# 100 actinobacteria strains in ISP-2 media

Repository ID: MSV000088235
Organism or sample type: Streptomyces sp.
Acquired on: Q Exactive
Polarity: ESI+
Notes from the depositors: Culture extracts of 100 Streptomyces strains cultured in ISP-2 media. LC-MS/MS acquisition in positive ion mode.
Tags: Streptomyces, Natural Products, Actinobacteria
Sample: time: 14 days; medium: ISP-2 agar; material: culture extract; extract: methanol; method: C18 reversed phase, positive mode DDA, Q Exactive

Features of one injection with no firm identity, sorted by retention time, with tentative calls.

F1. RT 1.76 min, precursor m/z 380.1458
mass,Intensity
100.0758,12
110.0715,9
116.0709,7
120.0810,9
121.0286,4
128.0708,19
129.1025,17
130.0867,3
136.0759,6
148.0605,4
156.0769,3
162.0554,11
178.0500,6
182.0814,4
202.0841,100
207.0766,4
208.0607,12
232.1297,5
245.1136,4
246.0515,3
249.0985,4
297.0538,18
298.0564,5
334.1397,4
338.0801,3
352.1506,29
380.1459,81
Likely formula C17H21N3O7 ([M+H]+, ion C17H22N3O7+). (p = 0.82).
Chance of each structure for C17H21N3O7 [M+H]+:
- O=CN(O)CCCCC(NC(=O)C1COC(c2ccccc2O)=N1)C(=O)O (in silico) (0.16)
- not listed (0.84)
Assigned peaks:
- 380.1459: precursor
- 352.1506: C16H22N3O6+
- 334.1397: C16H20N3O5+
- 232.1297: C9H18N3O4+
- 208.0607: C10H10NO4+
- 207.0766: C10H11N2O3+
- 178.0500: C9H8NO3+
- 162.0554: C9H8NO2+
- 148.0605: C5H10NO4+
- 136.0759: C8H10NO+
- 129.1025: C6H13N2O+
- 128.0708: C6H10NO2+
- 121.0286: C7H5O2+
- 120.0810: C8H10N+
- 116.0709: C5H10NO2+
- 110.0715: C5H8N3+
- 100.0758: C5H10NO+

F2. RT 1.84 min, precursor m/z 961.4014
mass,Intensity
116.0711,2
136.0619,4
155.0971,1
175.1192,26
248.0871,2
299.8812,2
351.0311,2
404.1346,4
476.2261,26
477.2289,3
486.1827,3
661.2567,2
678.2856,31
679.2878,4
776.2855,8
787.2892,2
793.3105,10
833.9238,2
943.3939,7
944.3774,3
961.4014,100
Losses from the precursor: H2O to 943.3939. Low-mass fragments fit 116.0711 C5H10NO2+. Formula: undetermined. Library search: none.

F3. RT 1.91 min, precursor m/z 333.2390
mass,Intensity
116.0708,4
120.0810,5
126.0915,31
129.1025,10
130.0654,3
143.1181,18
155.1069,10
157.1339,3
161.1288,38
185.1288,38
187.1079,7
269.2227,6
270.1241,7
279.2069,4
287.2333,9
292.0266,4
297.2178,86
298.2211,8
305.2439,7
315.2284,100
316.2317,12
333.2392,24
Ion formula probably C16H33N2O5+. (p = 0.81).
Assigned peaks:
- 333.2392: precursor
- 315.2284: C16H31N2O4+
- 305.2439: C15H33N2O4+
- 297.2178: C16H29N2O3+
- 287.2333: C15H31N2O3+
- 279.2069: C16H27N2O2+
- 269.2227: C15H29N2O2+
- 187.1079: C8H15N2O3+
- 185.1288: C9H17N2O2+
- 161.1288: C7H17N2O2+
- 155.1069: C9H15O2+
- 143.1181: C7H15N2O+
- 129.1025: C6H13N2O+
- 126.0915: C7H12NO+
- 120.0810: C8H10N+
- 116.0708: C5H10NO2+

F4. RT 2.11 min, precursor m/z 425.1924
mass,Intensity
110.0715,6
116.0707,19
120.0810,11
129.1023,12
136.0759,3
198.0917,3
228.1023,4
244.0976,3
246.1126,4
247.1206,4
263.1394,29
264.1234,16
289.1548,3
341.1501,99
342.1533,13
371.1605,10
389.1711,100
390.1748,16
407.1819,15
Likely formula C20H28N2O8 ([M+H]+, ion C20H29N2O8+). (p = 0.90).
Chance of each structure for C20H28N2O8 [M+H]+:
- O=C(O)C(Cc1ccccc1)NC(=O)C1CCCN1CC(=O)C(O)C(O)C(O)CO (in silico) (0.07)
- O=C(O)C(Cc1ccccc1)NC(=O)C1CCCN1CC1(O)OC(CO)C(O)C1O (in silico) (0.06)
- not listed (0.87)
Assigned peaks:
- 407.1819: C20H27N2O7+
- 389.1711: C20H25N2O6+
- 371.1605: C20H23N2O5+
- 341.1501: C19H21N2O4+
- 264.1234: C14H18NO4+
- 263.1394: C14H19N2O3+
- 129.1023: C6H13N2O+
- 120.0810: C8H10N+
- 116.0707: C5H10NO2+

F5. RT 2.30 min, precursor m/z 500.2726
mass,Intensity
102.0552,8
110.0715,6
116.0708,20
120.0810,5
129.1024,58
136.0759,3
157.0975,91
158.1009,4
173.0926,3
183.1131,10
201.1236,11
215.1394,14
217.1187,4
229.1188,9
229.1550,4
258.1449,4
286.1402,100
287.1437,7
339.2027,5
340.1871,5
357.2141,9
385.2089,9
Ion formula probably C22H38N5O8+. (p = 0.59).
Chance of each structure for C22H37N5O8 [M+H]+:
- CC(C)C(NC(=O)CNC(=O)CCC(N)C(=O)O)C(=O)NC(C(=O)N1CCCC1C(=O)O)C(C)C (in silico) (0.10)
- CC(C)C(NC(=O)C(NC(=O)C(CO)NC(=O)C1CCCN1)C(C)O)C(=O)N1CCCC1C(=O)O (in silico) (0.03)
- not listed (0.87)
Assigned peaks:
- 385.2089: C17H29N4O6+
- 357.2141: C16H29N4O5+
- 340.1871: C16H26N3O5+
- 286.1402: C12H20N3O5+
- 229.1550: C11H21N2O3+
- 229.1188: C10H17N2O4+
- 217.1187: C9H17N2O4+
- 215.1394: C10H19N2O3+
- 201.1236: C9H17N2O3+
- 183.1131: C9H15N2O2+
- 157.0975: C7H13N2O2+
- 129.1024: C6H13N2O+
- 120.0810: C8H10N+
- 116.0708: C5H10NO2+
- 110.0715: C5H8N3+
- 102.0552: C4H8NO2+

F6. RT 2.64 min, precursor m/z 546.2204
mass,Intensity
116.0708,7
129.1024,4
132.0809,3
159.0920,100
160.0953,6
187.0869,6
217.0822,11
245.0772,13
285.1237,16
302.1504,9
Low-mass fragments fit 159.0920 C10H11N2+, 116.0708 C5H10NO2+. Possible markers: 159.0920 (tryptophan immonium). Formula: undetermined. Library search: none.

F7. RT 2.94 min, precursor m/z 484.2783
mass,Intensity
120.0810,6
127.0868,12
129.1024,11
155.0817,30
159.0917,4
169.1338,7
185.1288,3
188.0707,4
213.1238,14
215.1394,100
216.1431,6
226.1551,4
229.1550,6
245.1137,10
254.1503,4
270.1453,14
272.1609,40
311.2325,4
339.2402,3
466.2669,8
Low-mass fragments fit 169.1338 C9H17N2O+, 155.0817 C7H11N2O2+, 129.1024 C6H13N2O+, 127.0868 C6H11N2O+, 120.0810 C8H10N+. Candidate ion formulas, none certain: C25H39N3NaO5+ (96% of fragment height); C27H38N3O5+ (92% of fragment height); C22H38N5O7+ (96% of fragment height). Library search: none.

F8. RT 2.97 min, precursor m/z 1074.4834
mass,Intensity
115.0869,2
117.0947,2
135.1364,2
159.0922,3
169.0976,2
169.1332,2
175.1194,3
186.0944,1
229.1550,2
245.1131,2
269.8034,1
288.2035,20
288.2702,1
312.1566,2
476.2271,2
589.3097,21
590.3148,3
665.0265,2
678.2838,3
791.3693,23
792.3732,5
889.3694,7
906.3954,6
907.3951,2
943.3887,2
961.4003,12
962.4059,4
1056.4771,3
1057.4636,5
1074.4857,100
Losses from the precursor: H2O to 1056.4771. Low-mass fragments fit 115.0869 C5H11N2O+. Formula: undetermined. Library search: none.

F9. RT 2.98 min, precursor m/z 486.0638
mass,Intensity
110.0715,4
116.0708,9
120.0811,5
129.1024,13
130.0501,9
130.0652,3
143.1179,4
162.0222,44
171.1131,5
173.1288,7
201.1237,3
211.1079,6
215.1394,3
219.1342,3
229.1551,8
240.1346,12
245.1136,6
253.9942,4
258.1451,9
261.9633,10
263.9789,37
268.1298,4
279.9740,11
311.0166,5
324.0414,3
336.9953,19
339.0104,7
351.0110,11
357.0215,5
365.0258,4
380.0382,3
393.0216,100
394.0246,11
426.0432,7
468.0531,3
Low-mass fragments fit 130.0501 C5H8NO3+, 129.1024 C6H13N2O+, 120.0811 C8H10N+, 116.0708 C5H10NO2+. Candidate ion formulas, none certain: C18H20N3O9S2+ (96% of fragment height). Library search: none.

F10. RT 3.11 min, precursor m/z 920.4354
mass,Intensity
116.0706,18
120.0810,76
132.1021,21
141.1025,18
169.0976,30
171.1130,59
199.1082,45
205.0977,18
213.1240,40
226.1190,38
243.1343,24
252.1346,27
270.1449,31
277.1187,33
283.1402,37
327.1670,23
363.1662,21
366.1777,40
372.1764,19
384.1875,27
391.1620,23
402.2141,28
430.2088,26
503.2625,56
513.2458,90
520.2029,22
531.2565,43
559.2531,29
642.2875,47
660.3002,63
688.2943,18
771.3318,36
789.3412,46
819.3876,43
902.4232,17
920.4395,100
Losses from the precursor: H2O to 902.4232. Low-mass fragments fit 171.1130 C8H15N2O2+, 141.1025 C7H13N2O+, 132.1021 C6H14NO2+, 120.0810 C8H10N+, 116.0706 C5H10NO2+. Possible markers: 120.0810 (phenylalanine immonium). Formula: undetermined. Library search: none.

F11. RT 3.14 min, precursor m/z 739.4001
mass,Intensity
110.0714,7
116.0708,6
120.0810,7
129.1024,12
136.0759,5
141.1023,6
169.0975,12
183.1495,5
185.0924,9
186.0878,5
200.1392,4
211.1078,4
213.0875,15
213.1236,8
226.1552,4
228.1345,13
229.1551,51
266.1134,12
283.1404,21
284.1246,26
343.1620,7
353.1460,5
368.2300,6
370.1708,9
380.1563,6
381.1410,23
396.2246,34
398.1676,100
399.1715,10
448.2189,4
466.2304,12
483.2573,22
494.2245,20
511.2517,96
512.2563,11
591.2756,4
Low-mass fragments fit 141.1023 C7H13N2O+, 136.0759 C8H10NO+, 129.1024 C6H13N2O+, 120.0810 C8H10N+, 116.0708 C5H10NO2+. Candidate ion formulas, none certain: C37H59N2O13+ (100% of fragment height). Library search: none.

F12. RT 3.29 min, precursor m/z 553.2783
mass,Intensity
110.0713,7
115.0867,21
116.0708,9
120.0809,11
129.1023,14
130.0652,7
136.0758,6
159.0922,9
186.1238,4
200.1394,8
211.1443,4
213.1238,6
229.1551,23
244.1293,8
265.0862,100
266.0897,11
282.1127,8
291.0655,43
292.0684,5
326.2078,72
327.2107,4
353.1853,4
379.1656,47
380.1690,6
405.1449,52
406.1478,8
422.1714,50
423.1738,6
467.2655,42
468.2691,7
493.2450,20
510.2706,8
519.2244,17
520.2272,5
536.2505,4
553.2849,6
Low-mass fragments fit 136.0758 C8H10NO+, 130.0652 C9H8N+, 129.1023 C6H13N2O+, 120.0809 C8H10N+, 116.0708 C5H10NO2+, 115.0867 C5H11N2O+. Formula: undetermined. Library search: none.

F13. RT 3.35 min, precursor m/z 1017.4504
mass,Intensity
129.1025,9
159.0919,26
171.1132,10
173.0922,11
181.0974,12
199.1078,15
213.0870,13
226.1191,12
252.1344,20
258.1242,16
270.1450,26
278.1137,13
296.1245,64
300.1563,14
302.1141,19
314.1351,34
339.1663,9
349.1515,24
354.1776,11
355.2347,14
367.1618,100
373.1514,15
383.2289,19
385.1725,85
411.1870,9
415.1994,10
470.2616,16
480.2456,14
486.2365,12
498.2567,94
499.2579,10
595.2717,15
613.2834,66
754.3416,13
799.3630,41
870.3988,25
Low-mass fragments fit 159.0919 C10H11N2+, 129.1025 C6H13N2O+. Possible markers: 159.0919 (tryptophan immonium). Formula: undetermined. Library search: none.

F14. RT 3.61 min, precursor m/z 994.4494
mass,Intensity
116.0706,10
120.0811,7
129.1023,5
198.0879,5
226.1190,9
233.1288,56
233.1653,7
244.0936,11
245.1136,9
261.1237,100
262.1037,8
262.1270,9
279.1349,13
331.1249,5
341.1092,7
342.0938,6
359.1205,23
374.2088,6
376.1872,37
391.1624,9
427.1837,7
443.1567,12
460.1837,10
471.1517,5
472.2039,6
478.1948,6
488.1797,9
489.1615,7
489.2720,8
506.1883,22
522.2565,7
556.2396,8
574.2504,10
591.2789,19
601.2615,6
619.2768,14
Ion formula probably C47H64N9O15+. (p = 0.68).
Assigned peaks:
- 261.1237: C14H17N2O3+
- 233.1653: C14H21N2O+
- 233.1288: C13H17N2O2+
- 226.1190: C10H16N3O3+
- 198.0879: C8H12N3O3+
- 129.1023: C6H13N2O+
- 120.0811: C8H10N+
- 116.0706: C5H10NO2+

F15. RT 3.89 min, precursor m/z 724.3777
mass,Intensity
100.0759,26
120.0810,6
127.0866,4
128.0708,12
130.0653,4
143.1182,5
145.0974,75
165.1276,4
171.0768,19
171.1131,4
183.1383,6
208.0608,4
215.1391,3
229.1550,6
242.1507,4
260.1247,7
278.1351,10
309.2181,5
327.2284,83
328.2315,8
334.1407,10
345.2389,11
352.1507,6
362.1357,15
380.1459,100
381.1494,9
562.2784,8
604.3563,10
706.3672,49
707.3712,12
Losses from the precursor: H2O to 706.3672. Candidate ion formulas, none certain: C43H51FN3O6+ (100% of fragment height); C37H55N3NaO10+ (96% of fragment height). The first would be C43H50FN3O6 as [M+H]+. Assuming C43H51FN3O6+: fragments: 706.3672 C43H49FN3O5+, 380.1459 C26H19FNO+, 345.2389 C17H33N2O5+, 229.1550 C11H21N2O3+, 183.1383 C11H19O2+, 171.1131 C8H15N2O2+, 145.0974 C6H13N2O2+, 143.1182 C7H15N2O+, 130.0653 C9H8N+, 128.0708 C6H10NO2+, 100.0759 C5H10NO+. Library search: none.

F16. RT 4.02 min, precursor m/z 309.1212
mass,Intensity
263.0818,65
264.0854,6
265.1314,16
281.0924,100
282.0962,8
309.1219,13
The ion is C16H18N2NaO3+. This ion alone may not settle the call.
